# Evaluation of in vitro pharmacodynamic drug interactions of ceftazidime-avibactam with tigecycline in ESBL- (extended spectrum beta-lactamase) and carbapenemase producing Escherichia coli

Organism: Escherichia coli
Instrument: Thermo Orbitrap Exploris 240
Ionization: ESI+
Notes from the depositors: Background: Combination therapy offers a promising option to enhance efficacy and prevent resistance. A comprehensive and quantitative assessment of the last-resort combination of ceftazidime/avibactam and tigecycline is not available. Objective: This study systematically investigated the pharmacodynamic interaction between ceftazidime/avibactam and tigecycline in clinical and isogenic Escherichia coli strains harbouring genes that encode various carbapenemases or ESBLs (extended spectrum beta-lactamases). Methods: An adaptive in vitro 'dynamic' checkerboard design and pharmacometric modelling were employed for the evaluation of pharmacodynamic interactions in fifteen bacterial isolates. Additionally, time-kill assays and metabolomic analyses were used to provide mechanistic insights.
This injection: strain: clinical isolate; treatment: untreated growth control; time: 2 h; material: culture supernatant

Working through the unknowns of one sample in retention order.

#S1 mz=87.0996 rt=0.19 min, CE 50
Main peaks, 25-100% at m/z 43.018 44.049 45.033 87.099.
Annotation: Ion formula C5H12N+; adduct and structure open. The selected precursor is its M+1 isotope peak.

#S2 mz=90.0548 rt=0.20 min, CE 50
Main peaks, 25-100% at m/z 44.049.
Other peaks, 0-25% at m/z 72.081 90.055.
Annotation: [M+H]+ of C3H7NO2; best candidate, uncertain: Alanine, CC(N)C(=O)O. Class: Carboxylic acids and derivatives. Estimated probability 0.51.
Peak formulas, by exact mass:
  m/z 90.055 C3H8NO2+ (precursor)
  m/z 44.049 C2H6N+ loss of CH2O2
Chance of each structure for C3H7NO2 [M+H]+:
  Alanine, CC(N)C(=O)O 0.51
  Sarcosine, CNCC(=O)O 0.13
  none of these 0.36

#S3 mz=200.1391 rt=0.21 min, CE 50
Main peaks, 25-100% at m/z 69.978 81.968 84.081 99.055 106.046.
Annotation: Likely formula C9H17N3O2 ([M+H]+, ion C9H18N3O2+). Much of the strong signal is not assigned to this ion.

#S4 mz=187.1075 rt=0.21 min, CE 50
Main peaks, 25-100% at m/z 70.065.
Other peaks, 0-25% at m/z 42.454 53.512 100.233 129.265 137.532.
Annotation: Likely formula C8H14N2O3 ([M+H]+, ion C8H15N2O3+). A better scan would help confirm this. Estimated probability 0.73.
Peak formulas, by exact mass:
  m/z 70.065 C4H8N+

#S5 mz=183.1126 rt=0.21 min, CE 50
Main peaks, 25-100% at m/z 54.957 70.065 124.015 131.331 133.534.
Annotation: Likely formula C9H14N2O2 ([M+H]+, ion C9H15N2O2+). Much of the strong signal is not assigned to this ion. The spectrum may be mixed.

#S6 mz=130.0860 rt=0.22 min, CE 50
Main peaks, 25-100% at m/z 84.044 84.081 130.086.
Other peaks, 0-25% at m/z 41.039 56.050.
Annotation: [M+H]+ of C6H11NO2; best candidate, uncertain: Pipecolic acid, O=C(O)C1CCCCN1. Class: Carboxylic acids and derivatives. Estimated probability 0.70. The spectrum may be mixed.
Peak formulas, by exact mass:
  m/z 130.086 C6H12NO2+ (precursor)
  m/z 84.081 C5H10N+ loss of CH2O2
  m/z 84.044 C4H6NO+ loss of C2H6O
  m/z 56.050 C3H6N+ loss of C3H6O2
Chance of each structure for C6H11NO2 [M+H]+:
  Pipecolic acid, O=C(O)C1CCCCN1 0.70
  none of these 0.30

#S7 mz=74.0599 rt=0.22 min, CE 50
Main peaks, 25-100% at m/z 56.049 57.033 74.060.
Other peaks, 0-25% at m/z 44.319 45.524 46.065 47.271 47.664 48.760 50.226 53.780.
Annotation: Likely formula C3H7NO ([M+H]+, ion C3H8NO+). Estimated probability 0.89.
Peak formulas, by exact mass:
  m/z 74.060 C3H8NO+ (precursor)
  m/z 57.033 C3H5O+ loss of NH3
  m/z 56.049 C3H6N+ loss of H2O
  m/z 46.065 C2H8N+ loss of CO
Chance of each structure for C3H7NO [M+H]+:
  Aminoacetone, CC(=O)CN 0.39
  Propanamide, CCC(N)=O 0.09
  2-aminoprop-2-en-1-ol, C=C(N)CO 0.03
  none of these 0.49

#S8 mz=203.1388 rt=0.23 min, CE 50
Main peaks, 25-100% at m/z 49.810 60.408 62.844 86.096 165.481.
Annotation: Ion formula C9H19N2O3+; adduct and structure open. A better scan would help confirm this. Much of the strong signal is not assigned to this ion.

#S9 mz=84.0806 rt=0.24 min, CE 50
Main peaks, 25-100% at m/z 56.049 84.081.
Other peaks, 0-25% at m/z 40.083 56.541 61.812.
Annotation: Ion formula C5H10N+; adduct and structure open. A better scan would help confirm this. Estimated probability 0.98.
Peak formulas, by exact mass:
  m/z 84.081 C5H10N+ (precursor)
  m/z 56.049 C3H6N+ loss of C2H4
Chance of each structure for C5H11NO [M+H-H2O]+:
  Prolinol, OCC1CCCN1 0.16
  none of these 0.84

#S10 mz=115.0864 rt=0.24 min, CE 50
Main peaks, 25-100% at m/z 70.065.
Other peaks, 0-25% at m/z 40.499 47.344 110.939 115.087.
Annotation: Likely formula C5H10N2O ([M+H]+, ion C5H11N2O+). A better scan would help confirm this. Estimated probability 0.78.
Peak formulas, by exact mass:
  m/z 115.087 C5H11N2O+ (precursor)
  m/z 70.065 C4H8N+ loss of CH3NO
Chance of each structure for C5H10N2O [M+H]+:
  prolinamide, NC(=O)C1CCCN1 0.29
  3-aminopiperidin-2-one, NC1CCCNC1=O 0.03
  none of these 0.68

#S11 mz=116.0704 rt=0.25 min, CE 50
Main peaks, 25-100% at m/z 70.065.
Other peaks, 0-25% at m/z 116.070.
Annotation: Ion formula C5H10NO2+; adduct and structure open. A better scan would help confirm this. Estimated probability 0.98.
Peak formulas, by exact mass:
  m/z 116.070 C5H10NO2+ (precursor)
  m/z 70.065 C4H8N+ loss of CH2O2
Chance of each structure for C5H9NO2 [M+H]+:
  Proline, O=C(O)C1CCCN1 0.23
  none of these 0.77

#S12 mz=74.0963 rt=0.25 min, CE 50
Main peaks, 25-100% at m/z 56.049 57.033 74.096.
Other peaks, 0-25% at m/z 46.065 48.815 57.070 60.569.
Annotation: Ion formula probably C4H12N+. The spectrum may be mixed.

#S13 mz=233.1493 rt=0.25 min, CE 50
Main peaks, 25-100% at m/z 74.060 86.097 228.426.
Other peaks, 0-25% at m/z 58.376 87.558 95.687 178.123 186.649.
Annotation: Likely formula C10H20N2O4 ([M+H]+, ion C10H21N2O4+). Much of the strong signal is not assigned to this ion.

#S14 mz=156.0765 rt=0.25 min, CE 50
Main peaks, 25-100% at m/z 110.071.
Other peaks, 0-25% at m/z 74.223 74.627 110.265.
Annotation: [M+H]+ of C6H9N3O2, probably histidine, NC(Cc1c[nH]cn1)C(=O)O. Class: Carboxylic acids and derivatives. A better scan would help confirm this. Estimated probability 0.85.
Peak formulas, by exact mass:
  m/z 110.071 C5H8N3+ histidine immonium
Chance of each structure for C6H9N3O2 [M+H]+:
  histidine, NC(Cc1c[nH]cn1)C(=O)O 0.85
  none of these 0.15

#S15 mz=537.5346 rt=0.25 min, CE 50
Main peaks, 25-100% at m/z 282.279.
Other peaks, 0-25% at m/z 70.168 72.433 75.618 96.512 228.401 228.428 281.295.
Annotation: Ion formula C34H69N2O2+; adduct and structure open. Class: Fatty Acyls. Estimated probability 0.99.
Peak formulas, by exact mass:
  m/z 282.279 C18H36NO+
  m/z 281.295 C18H37N2+

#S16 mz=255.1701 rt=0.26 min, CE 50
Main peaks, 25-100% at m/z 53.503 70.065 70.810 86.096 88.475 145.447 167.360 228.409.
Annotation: Ion formula probably C13H23N2O3+. Much of the strong signal is not assigned to this ion.

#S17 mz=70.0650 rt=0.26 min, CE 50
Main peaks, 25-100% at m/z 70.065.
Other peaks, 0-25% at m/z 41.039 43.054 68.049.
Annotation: Ion formula C4H8N+; adduct and structure open. Estimated probability 0.99.
Peak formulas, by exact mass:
  m/z 70.065 C4H8N+ (precursor)
  m/z 43.054 C3H7+ loss of HCN
  m/z 41.039 C3H5+ loss of CH3N

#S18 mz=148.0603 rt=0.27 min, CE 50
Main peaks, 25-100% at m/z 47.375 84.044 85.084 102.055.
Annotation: Likely formula C5H9NO4 ([M+H]+, ion C5H10NO4+). Class: Carboxylic acids and derivatives. Estimated probability 0.83. The spectrum may be mixed.
Peak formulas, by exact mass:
  m/z 102.055 C4H8NO2+ loss of CH2O2
  m/z 84.044 C4H6NO+ loss of CH2O2 + H2O
Chance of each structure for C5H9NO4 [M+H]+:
  glutamic acid, NC(CCC(=O)O)C(=O)O 0.43
  threo-beta-Methylaspartic acid, CC(C(=O)O)C(N)C(=O)O 0.09
  3-(Carboxymethylamino)propanoic acid, O=C(O)CCNCC(=O)O 0.06
  none of these 0.42

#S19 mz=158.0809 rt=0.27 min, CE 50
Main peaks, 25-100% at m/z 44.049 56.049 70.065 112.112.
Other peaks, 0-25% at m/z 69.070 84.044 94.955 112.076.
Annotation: Likely formula C7H11NO3 ([M+H]+, ion C7H12NO3+). Estimated probability 0.74. The spectrum may be mixed.
Peak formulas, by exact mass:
  m/z 112.076 C6H10NO+ loss of CH2O2
  m/z 84.044 C4H6NO+ loss of C3H6O2
  m/z 70.065 C4H8N+ loss of C3H4O3
  m/z 69.070 C5H9+ loss of C2H3NO3
  m/z 56.049 C3H6N+
  m/z 44.049 C2H6N+

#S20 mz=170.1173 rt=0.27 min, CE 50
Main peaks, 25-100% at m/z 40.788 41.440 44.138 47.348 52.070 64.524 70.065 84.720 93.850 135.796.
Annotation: Likely formula C9H15NO2 ([M+H]+, ion C9H16NO2+). Much of the strong signal is not assigned to this ion.

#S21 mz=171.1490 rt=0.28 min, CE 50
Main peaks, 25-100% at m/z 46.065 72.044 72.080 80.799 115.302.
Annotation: Likely formula C9H18N2O ([M+H]+, ion C9H19N2O+). Estimated probability 0.83. The spectrum may be mixed.
Peak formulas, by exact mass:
  m/z 72.080 C4H10N+ loss of C5H9NO
  m/z 72.044 C3H6NO+ loss of C6H13N
  m/z 46.065 C2H8N+
Chance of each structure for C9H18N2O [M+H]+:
  CC(C)C(N)C(=O)N1CCCC1 0.10
  none of these 0.90

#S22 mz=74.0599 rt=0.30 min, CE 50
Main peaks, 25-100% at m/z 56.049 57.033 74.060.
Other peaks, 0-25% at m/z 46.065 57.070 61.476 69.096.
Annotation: Likely formula C3H7NO ([M+H]+, ion C3H8NO+). Estimated probability 0.92.
Peak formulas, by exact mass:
  m/z 74.060 C3H8NO+ (precursor)
  m/z 57.033 C3H5O+ loss of NH3
  m/z 56.049 C3H6N+ loss of H2O
  m/z 46.065 C2H8N+ loss of CO
Chance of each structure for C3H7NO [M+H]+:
  Aminoacetone, CC(=O)CN 0.32
  none of these 0.68

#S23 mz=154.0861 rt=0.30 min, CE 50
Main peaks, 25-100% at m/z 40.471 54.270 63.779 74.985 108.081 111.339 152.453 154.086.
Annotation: Ion formula C8H12NO2+; adduct and structure open. A better scan would help confirm this. Much of the strong signal is not assigned to this ion.

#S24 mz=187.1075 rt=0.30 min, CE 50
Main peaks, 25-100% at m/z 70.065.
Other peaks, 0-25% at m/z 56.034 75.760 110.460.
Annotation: Likely formula C8H14N2O3 ([M+H]+, ion C8H15N2O3+). A better scan would help confirm this. Estimated probability 0.72.
Peak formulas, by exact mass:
  m/z 70.065 C4H8N+
Chance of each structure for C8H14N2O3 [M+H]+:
  Alanyl-proline, CC(N)C(=O)N1CCCC1C(=O)O 0.10
  Methyl prolylglycinate, COC(=O)CNC(=O)C1CCCN1 0.05
  none of these 0.85

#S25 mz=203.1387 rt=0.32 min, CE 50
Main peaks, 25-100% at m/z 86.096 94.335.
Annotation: Likely formula C9H18N2O3 ([M+H]+, ion C9H19N2O3+). A better scan would help confirm this. Estimated probability 0.92.
Peak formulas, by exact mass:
  m/z 86.096 C5H12N+
Chance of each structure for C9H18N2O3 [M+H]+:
  Ala-Leu, CC(C)CC(NC(=O)C(C)N)C(=O)O 0.48
  Ala-Ile, CCC(C)C(NC(=O)C(C)N)C(=O)O 0.09
  none of these 0.43
